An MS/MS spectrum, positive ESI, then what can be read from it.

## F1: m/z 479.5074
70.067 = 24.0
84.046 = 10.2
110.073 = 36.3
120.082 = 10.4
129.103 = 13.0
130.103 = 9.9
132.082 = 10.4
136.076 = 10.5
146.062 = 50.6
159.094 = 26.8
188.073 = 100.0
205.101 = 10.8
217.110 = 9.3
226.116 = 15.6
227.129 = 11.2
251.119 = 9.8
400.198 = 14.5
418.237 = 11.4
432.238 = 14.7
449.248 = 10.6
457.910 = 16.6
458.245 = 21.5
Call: Fragments with one fitting formula: 132.082 C9H10N+, 120.082 C8H10N+, 84.046 C4H6NO+, 70.067 C4H8N+. Possible markers: 70.067 (proline immonium). RT = 3.2 min

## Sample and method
Organism or sample type: Homo sapiens
MS platform: maXis
Preparation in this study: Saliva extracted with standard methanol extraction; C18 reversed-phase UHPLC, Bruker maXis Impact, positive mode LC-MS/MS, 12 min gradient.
This injection: material: saliva; extract: methanol; time: time point 7
Project: SEED - Saliva Metabolomics
